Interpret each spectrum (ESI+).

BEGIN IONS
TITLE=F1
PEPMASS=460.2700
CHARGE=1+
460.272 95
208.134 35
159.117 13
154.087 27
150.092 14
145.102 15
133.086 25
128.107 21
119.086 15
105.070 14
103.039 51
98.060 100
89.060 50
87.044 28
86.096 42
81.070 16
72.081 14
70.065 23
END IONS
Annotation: Likely formula C26H37NO6 ([M+H]+, ion C26H38NO6+). Estimated probability 0.81. Retention time: 5.4 min.
Peak formulas, by exact mass: 70.065 = C4H8N+; 72.081 = C4H10N+; 81.070 = C6H9+; 86.096 = C5H12N+; 87.044 = C4H7O2+; 98.060 = C5H8NO+; 103.039 = C4H7O3+; 105.070 = C8H9+; 119.086 = C9H11+; 128.107 = C7H14NO+; 145.102 = C11H13+; 150.092 = C9H12NO+; 154.087 = C8H12NO2+; 159.117 = C12H15+; 208.134 = C12H18NO2+; 460.272 = C26H38NO6+ (precursor)

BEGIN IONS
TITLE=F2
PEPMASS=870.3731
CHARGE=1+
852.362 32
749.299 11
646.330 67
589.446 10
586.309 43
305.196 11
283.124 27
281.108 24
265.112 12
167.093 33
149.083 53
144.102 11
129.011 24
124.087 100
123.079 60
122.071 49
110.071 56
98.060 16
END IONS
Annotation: Precursor loses H2O to 852.362. Small ions: 167.093 C7H11N4O+, 149.083 C7H9N4+, 144.102 C7H14NO2+, 124.087 C6H10N3+, 122.071 C6H8N3+, 110.071 C5H8N3+, 98.060 C5H8NO+. Retention time: 5.4 min.

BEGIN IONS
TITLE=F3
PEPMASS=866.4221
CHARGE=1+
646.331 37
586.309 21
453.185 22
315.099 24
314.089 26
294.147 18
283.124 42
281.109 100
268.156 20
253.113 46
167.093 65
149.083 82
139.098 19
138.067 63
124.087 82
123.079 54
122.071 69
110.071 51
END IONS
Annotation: Small ions: 149.083 C7H9N4+, 139.098 C6H11N4+, 138.067 C6H8N3O+, 124.087 C6H10N3+, 122.071 C6H8N3+, 110.071 C5H8N3+. Retention time: 5.5 min.

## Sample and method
Organism: Burkholderia
MS platform: Orbitrap ID-X
Extract: XAD resin
Method: Orbitrap ID-X LC-MS/MS
Title: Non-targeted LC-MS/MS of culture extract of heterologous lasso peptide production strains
